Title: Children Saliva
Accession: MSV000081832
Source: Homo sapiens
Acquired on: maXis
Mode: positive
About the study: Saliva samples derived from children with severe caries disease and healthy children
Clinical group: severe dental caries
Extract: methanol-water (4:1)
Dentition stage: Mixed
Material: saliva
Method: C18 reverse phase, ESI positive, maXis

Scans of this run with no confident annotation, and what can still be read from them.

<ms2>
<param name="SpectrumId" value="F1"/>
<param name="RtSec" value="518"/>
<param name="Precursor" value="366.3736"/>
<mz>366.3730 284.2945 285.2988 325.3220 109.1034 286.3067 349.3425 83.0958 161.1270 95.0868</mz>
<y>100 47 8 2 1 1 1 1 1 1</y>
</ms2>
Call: C24H48NO+; most likely C24H47NO as [M+H]+. No structure assigned. This scan alone may not settle the call. Confidence 0.90.
Annotated peaks: 284.2945 C18H38NO+ loss of C6H10 | 366.3730 C24H48NO+ precursor
Chance of each structure for C24H47NO [M+H]+: 0.33 N-cyclohexyloctadecanamide, CCCCCCCCCCCCCCCCCC(=O)NC1CCCCC1 | 0.67 other

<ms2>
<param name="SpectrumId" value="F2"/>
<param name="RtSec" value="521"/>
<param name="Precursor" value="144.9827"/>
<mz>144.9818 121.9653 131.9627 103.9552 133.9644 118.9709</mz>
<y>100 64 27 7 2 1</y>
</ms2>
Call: Likely inorganic or metal-containing ion. Confidence 0.80.

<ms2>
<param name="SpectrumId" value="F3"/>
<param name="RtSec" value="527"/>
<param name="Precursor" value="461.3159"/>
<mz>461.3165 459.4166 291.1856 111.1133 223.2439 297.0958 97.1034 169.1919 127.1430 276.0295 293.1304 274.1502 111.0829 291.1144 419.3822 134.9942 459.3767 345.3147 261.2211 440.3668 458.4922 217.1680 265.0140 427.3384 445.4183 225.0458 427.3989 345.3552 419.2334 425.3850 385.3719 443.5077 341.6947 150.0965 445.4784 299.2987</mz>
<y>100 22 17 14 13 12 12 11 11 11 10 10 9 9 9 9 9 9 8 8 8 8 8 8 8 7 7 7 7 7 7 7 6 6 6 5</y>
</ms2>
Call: Ion formula C26H47NaO3P+; adduct and structure open. Another ion of the same compound would help confirm this.

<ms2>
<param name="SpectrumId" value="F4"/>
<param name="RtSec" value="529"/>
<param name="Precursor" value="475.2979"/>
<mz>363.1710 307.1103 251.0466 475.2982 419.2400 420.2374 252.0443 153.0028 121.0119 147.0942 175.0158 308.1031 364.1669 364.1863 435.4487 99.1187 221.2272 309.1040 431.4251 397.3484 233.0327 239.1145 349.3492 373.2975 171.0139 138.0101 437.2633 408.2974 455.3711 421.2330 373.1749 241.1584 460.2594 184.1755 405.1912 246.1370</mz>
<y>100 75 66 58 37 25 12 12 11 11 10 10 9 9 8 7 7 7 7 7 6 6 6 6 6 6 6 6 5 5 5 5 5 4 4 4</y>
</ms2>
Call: Tentative composition C28H44O4P+. Likely class: Organic phosphoric acids and derivatives. Confidence 0.60.
Annotated peaks: 175.0158 C6H8O4P+ | 221.2272 C16H29+ | 241.1584 C17H21O+ | 251.0466 C12H12O4P+ | 307.1103 C16H20O4P+ loss of C12H24 | 363.1710 C20H28O4P+ loss of C8H16 | 475.2982 C28H44O4P+ precursor
Chance of each structure for C28H43O4P [M+H]+: 0.14 CC(C)(C)CC(C)(C)c1ccc(OP(=O)(O)Oc2ccc(C(C)(C)CC(C)(C)C)cc2)cc1 | 0.07 bis(2,4-ditert-butylphenyl) hydrogen phosphate, CC(C)(C)c1ccc(OP(=O)(O)Oc2ccc(C(C)(C)C)cc2C(C)(C)C)c(C(C)(C)C)c1 | 0.06 2-hexyldecyl diphenyl phosphate, CCCCCCCCC(CCCCCC)COP(=O)(Oc1ccccc1)Oc1ccccc1 | 0.73 other

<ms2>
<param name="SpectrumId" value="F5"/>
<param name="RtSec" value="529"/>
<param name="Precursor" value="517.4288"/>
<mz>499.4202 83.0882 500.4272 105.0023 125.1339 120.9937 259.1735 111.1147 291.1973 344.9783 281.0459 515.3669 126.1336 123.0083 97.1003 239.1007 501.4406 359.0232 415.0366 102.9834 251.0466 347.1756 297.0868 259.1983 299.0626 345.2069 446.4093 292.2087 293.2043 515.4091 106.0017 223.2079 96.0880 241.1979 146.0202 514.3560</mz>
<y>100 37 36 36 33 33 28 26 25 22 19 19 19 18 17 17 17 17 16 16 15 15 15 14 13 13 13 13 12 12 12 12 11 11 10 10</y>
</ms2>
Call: Tentative composition C33H57O4+. This scan alone may not settle the call. Some main peaks are unassigned, so the spectrum may be mixed.

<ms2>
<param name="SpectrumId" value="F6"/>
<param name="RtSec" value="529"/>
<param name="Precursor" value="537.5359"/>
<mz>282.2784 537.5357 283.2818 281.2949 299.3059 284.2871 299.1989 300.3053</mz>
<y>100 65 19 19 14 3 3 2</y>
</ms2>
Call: Tentatively N-[2-(hexadecanoylamino)ethyl]hexadecanamide, CCCCCCCCCCCCCCCC(=O)NCCNC(=O)CCCCCCCCCCCCCCC or a related isomer (C34H68N2O2, [M+H]+). Likely class: Fatty Acyls. Confidence 0.68.
Annotated peaks: 281.2949 C18H37N2+ | 282.2784 C18H36NO+ | 299.3059 C18H39N2O+ | 537.5357 C34H69N2O2+ precursor
Chance of each structure for C34H68N2O2 [M+H]+: 0.68 N-[2-(hexadecanoylamino)ethyl]hexadecanamide, CCCCCCCCCCCCCCCC(=O)NCCNC(=O)CCCCCCCCCCCCCCC | 0.32 other

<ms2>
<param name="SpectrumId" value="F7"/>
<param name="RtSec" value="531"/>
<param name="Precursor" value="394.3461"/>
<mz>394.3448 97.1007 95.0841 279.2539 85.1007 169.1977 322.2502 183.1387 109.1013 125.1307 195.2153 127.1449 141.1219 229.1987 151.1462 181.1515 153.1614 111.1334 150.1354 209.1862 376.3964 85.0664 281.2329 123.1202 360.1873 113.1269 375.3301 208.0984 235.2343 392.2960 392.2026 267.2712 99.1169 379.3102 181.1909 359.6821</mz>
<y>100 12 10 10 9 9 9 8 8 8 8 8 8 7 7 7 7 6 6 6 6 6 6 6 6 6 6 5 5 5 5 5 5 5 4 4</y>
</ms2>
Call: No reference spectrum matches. Formula: undetermined. Small ions: 109.1013 C8H13+, 99.1169 C7H15+, 97.1007 C7H13+, 85.1007 C6H13+.

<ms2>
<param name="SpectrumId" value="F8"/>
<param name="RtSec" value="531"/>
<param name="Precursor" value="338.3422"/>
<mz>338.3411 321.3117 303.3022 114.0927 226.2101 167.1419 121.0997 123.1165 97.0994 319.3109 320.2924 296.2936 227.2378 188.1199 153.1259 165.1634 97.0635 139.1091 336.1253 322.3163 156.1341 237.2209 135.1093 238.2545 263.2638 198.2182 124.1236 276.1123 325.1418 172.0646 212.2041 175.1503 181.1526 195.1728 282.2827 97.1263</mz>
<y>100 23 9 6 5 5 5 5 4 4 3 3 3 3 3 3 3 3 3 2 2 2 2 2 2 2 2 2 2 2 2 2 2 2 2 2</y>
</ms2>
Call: Ion formula C22H44NO+; adduct and structure open. This scan alone may not settle the call.

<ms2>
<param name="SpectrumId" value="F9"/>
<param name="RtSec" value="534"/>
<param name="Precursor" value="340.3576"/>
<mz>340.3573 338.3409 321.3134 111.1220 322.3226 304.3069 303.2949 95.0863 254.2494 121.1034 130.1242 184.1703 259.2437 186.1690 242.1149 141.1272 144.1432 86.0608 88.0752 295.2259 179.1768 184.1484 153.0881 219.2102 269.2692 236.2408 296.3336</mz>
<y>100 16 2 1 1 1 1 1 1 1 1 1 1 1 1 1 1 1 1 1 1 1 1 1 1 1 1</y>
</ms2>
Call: Tentative composition C22H46NO+.

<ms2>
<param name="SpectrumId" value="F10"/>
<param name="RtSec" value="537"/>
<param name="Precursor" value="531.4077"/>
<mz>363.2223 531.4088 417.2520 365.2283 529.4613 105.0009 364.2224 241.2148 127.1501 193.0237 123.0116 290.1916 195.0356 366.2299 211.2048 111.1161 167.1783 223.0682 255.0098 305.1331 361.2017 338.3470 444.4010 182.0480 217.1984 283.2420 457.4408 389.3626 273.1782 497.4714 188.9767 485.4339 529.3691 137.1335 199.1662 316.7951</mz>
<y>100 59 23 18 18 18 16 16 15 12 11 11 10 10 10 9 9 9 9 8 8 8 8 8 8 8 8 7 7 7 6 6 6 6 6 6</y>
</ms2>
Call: Tentative composition C30H59O5S+. Likely class: Carboxylic acids and derivatives. Confidence 0.69.
Annotated peaks: 105.0009 C3H5O2S+ | 111.1161 C8H15+ | 123.0116 C3H7O3S+ | 137.1335 C10H17+ | 167.1783 C12H23+ | 211.2048 C14H27O+ | 217.1984 C13H29S+ | 241.2148 C15H29O2+ | 283.2420 C21H31+ | 361.2017 C18H33O5S+ loss of C12H26 | 363.2223 C18H35O5S+ loss of C12H24 | 389.3626 C23H49O4+ loss of C7H10OS | 531.4088 C30H59O5S+ precursor
Chance of each structure for C30H58O5S [M+H]+: 0.38 Didodecyl 3,3'-sulphinylbispropionate, CCCCCCCCCCCCOC(=O)CC[S+]([O-])CCC(=O)OCCCCCCCCCCCC | 0.08 CCCCCCCCCCCCOC(=O)CCSCCC(OCCCCCCCCCCCC)=[O+][O-] | 0.03 CCCCCCCCCCCCOC(=O)CCSCC(O)C(=O)OCCCCCCCCCCCC | 0.51 other

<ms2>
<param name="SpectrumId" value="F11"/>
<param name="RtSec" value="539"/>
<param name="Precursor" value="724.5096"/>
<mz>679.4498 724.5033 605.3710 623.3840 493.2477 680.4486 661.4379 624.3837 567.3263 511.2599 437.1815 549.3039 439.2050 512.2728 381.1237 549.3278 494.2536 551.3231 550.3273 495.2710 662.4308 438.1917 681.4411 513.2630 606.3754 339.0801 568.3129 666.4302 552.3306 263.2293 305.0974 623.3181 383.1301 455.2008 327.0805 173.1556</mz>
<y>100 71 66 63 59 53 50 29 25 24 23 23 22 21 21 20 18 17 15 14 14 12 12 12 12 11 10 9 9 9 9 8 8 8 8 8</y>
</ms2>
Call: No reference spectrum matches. Formula: undetermined. Losses from the precursor: C2H7N to 679.4498.

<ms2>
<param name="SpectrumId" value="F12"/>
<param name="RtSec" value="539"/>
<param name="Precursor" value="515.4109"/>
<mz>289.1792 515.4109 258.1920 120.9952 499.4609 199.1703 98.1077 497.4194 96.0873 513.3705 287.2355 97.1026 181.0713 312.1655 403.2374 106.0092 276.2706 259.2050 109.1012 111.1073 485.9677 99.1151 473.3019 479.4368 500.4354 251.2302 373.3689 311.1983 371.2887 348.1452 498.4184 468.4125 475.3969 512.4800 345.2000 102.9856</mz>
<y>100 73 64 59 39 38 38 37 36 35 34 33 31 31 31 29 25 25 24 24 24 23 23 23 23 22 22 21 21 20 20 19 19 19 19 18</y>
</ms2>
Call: Tentative composition C33H55O4+. Some main peaks are unassigned, so the spectrum may be mixed.

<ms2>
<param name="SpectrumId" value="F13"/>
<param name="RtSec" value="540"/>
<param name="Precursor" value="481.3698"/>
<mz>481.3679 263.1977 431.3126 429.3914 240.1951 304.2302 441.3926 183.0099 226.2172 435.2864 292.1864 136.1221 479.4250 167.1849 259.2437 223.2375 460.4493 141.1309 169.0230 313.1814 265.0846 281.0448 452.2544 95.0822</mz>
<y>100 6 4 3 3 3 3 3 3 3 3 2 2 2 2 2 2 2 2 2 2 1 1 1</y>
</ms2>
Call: Tentative composition C27H54NaO3S+. Another ion of the same compound would help confirm this.

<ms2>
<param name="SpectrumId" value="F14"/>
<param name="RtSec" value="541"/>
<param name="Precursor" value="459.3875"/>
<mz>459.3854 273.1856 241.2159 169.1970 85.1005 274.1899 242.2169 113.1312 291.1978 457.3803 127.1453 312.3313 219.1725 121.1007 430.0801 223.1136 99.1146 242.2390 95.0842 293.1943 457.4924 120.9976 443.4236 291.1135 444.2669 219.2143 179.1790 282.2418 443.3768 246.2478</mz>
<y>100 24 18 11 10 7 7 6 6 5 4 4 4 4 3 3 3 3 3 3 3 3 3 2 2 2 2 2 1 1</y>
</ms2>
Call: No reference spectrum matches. Formula: undetermined. Small ions: 121.1007 C9H13+, 85.1005 C6H13+.

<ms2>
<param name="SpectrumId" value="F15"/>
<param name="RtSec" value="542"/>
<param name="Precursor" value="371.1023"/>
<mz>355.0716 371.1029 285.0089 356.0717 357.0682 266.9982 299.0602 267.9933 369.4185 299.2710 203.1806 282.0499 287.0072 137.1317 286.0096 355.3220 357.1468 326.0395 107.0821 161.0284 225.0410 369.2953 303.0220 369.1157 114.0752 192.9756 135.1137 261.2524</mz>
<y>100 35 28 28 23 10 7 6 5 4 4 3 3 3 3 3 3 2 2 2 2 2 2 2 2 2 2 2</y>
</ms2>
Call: Likely siloxane background ion. Confidence 0.95.

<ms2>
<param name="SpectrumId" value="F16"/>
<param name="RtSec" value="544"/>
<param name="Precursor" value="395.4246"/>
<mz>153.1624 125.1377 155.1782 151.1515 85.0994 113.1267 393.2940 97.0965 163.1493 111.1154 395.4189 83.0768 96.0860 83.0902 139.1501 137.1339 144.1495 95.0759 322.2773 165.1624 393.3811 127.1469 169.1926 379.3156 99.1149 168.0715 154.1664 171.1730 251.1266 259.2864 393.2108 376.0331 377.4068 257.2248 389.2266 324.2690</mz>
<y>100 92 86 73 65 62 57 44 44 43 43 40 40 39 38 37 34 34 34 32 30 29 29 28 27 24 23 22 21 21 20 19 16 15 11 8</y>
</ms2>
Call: Tentative composition C27H55O+. This scan alone may not settle the call. Some main peaks are unassigned, so the spectrum may be mixed.
